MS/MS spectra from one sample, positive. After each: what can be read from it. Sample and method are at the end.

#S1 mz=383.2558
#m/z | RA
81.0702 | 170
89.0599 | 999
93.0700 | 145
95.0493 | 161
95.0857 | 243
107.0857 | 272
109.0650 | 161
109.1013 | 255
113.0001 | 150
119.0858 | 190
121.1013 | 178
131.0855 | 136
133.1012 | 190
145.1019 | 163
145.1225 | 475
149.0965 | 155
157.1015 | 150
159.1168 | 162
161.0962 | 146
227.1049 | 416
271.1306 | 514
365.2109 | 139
Main product ions: 271.1306 C15H20NaO3+, 227.1049 C13H16NaO2+, 145.1225 C8H17O2+, 109.1013 C8H13+, 107.0857 C8H11+, 95.0857 C7H11+. Best ion formula, uncertain: C23H36NaO3+. Eluted at 603 s.
Candidates for C23H36O3 [M+Na]+, with the chance of each: Drostanolone propionate, CCC(=O)OC1CCC2C3CCC4CC(=O)C(C)CC4(C)C3CCC12C: 31%; dihydroxy-24,25,26,27-tetranorcalciol, C=C1C(=CC=C2CCCC3(C)C2CCC3C(C)CCO)CC(O)CC1O: 7%; none of these: 62%

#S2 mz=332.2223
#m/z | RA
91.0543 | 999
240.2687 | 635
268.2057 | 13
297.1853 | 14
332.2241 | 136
Best ion formula, uncertain: C20H30NO3+. Eluted at 607 s.

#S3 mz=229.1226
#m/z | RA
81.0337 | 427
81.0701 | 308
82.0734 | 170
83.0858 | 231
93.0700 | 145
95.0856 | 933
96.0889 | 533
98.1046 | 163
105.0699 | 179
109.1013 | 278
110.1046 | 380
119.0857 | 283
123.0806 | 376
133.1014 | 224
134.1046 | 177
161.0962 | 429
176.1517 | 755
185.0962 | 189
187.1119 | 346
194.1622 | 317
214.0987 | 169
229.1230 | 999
Precursor loses C2H2O to 187.1119. Fragment formulas: 161.0962 C11H13O+, 123.0806 C8H11O+, 95.0856 C7H11+, 81.0337 C5H5O+. Best ion formula, uncertain: C15H17O2+. May be an in-source fragment. Eluted at 608 s.

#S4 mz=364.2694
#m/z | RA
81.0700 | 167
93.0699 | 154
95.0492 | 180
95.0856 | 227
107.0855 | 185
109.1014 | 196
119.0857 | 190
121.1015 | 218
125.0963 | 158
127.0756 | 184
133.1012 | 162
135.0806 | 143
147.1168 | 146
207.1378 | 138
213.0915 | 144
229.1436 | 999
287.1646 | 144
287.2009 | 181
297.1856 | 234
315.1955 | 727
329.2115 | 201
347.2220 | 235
Fragment formulas: 121.1015 C9H13+, 119.0857 C9H11+, 109.1014 C8H13+, 95.0856 C7H11+. Ion C18H38NO6+, likely [M+NH4]+ of C18H34O6; structure open. Eluted at 614 s.

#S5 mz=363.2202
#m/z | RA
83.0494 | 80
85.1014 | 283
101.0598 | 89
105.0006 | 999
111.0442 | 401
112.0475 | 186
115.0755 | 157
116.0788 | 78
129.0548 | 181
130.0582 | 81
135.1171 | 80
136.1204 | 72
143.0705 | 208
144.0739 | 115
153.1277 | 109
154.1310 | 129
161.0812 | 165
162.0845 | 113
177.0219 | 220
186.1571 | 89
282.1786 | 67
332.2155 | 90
Assigned ions: 111.0442 C6H7O2+, 105.0006 C3H5O2S+, 85.1014 C6H13+. Ion C18H35O5S+, likely [M+H]+ of C18H34O5S; structure open. Eluted at 619 s.

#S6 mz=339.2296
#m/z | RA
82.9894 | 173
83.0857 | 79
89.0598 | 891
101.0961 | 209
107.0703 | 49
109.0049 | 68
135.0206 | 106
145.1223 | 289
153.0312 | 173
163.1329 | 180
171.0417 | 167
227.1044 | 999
Fragment formulas: 227.1044 C8H20O5P+, 89.0598 C4H9O2+. Best ion formula, uncertain: C16H36O5P+. Likely class: Organooxygen compounds. Eluted at 620 s.

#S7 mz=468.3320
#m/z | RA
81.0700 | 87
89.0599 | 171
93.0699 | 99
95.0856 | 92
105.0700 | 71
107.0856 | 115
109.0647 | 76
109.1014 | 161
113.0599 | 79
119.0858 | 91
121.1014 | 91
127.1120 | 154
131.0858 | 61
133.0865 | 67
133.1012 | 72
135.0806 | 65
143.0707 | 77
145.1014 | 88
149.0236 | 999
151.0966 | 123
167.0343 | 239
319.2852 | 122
Fragments with one fitting formula: 151.0966 C6H15O4+, 127.1120 C8H15O+, 121.1014 C9H13+, 109.1014 C8H13+, 107.0856 C8H11+, 95.0856 C7H11+, 93.0699 C7H9+, 89.0599 C4H9O2+. Eluted at 622 s.

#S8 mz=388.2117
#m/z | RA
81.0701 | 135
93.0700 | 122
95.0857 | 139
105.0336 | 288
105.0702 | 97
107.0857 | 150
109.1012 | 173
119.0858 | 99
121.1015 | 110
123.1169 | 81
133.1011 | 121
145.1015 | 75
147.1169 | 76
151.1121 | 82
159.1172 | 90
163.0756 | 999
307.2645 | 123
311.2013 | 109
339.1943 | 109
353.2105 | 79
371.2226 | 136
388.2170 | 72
Main product ions: 163.0756 C10H11O2+, 109.1012 C8H13+, 107.0857 C8H11+, 105.0336 C7H5O+, 95.0857 C7H11+, 81.0701 C6H9+. Best ion formula, uncertain: C22H30NO5+. Eluted at 622 s.

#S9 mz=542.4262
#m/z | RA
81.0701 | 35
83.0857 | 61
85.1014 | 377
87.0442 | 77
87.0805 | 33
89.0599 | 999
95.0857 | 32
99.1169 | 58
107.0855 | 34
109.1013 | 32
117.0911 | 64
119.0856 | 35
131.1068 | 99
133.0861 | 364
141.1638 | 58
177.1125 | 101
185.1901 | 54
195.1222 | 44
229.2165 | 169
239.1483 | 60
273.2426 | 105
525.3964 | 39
Peaks explained: 133.0861 C6H13O3+, 89.0599 C4H9O2+, 85.1014 C6H13+. Tentatively CCCCCCCCCCCOCCOCCOCCOCCOCCOCCOCCOCCO or a related isomer (C27H56O9, [M+NH4]+). Likely class: Organooxygen compounds. Eluted at 623 s.

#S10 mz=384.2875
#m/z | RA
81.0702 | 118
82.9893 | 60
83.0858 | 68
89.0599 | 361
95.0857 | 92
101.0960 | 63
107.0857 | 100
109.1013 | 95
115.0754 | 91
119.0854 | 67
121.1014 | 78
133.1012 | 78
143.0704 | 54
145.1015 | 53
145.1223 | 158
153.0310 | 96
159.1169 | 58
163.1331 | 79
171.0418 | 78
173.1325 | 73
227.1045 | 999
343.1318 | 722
Fragments with one fitting formula: 163.1331 C8H19O3+, 145.1223 C8H17O2+, 115.0754 C6H11O2+, 109.1013 C8H13+, 107.0857 C8H11+, 95.0857 C7H11+, 89.0599 C4H9O2+, 81.0702 C6H9+. Eluted at 623 s.

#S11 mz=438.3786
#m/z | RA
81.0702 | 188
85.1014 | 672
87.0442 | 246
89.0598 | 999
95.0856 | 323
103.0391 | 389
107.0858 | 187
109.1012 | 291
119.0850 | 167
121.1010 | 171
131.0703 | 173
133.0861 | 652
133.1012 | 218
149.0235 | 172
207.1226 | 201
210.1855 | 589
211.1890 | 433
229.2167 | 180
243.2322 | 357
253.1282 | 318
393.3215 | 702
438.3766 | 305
Precursor loses C2H7N to 393.3215. Ion formula C23H52NO6+; adduct and structure open. Likely class: Organooxygen compounds. A better scan would help confirm this. Eluted at 628 s.

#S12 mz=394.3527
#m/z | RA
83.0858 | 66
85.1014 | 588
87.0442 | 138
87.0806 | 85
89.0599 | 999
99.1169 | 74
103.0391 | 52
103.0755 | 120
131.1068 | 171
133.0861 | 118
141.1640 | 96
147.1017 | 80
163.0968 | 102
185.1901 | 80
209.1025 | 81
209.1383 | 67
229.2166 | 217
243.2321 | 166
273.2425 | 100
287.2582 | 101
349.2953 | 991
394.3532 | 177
Precursor loses C2H7N to 349.2953. Ion C21H48NO5+, likely [M+NH4]+ of C21H44O5; structure open. A better scan would help confirm this. Eluted at 628 s.

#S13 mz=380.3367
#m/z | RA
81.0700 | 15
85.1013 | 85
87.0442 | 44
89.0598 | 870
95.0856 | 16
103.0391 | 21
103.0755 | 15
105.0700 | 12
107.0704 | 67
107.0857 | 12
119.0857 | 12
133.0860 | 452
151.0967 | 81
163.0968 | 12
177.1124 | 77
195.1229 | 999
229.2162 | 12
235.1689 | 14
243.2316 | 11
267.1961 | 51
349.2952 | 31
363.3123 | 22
Main product ions: 195.1229 C8H19O5+, 151.0967 C6H15O4+, 85.1013 C6H13+. Tentatively 3,6,9,12-Tetraoxatetracosan-1-ol, CCCCCCCCCCCCOCCOCCOCCOCCO or a related isomer (C20H42O5, [M+NH4]+). Likely class: Organooxygen compounds. Eluted at 630 s.
Candidates for C20H42O5 [M+NH4]+, with the chance of each: 3,6,9,12-Tetraoxatetracosan-1-ol, CCCCCCCCCCCCOCCOCCOCCOCCO: 68%; 2-[2-[2-(2-dodecan-2-yloxyethoxy)ethoxy]ethoxy]ethanol, CCCCCCCCCCC(C)OCCOCCOCCOCCO: 9%; 2-[2-[2-(2-dodecan-3-yloxyethoxy)ethoxy]ethoxy]ethanol, CCCCCCCCCC(CC)OCCOCCOCCOCCO: 6%; none of these: 17%

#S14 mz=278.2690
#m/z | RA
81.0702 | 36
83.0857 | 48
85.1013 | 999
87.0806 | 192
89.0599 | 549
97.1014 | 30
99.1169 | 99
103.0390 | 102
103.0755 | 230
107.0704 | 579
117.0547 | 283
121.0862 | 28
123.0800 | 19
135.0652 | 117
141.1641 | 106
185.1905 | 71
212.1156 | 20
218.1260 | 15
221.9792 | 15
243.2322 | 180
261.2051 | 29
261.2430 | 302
Precursor loses NH3 to 261.2430, H2O + NH3 to 243.2322. Fragment formulas: 261.2430 C15H33O3+, 107.0704 C4H11O3+, 103.0755 C5H11O2+, 85.1013 C6H13+. Ion C15H36NO3+, likely [M+NH4]+ of C15H32O3; structure open. Eluted at 633 s.
Candidates for C15H32O3 [M+NH4]+, with the chance of each: 2-(2-undecoxyethoxy)ethanol, CCCCCCCCCCCOCCOCCO: 40%; 2-[2-(9-methyldecoxy)ethoxy]ethanol, CC(C)CCCCCCCCOCCOCCO: 5%; none of these: 55%

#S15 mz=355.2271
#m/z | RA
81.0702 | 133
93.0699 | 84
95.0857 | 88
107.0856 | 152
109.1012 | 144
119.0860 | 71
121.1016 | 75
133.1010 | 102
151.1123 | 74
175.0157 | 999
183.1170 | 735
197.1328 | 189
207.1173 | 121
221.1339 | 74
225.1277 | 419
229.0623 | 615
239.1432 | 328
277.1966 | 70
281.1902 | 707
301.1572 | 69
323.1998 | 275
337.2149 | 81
Precursor loses CH4O to 323.1998. Assigned ions: 323.1998 C22H27O2+, 281.1902 C20H25O+, 239.1432 C17H19O+, 225.1277 C16H17O+, 197.1328 C15H17+, 183.1170 C14H15+. Ion formula C23H31O3+; adduct and structure open. Eluted at 636 s.

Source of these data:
Source given for the study: Ocean Environmental Samples
Mass spectrometer: Q Exactive
Method: Q Exactive
Data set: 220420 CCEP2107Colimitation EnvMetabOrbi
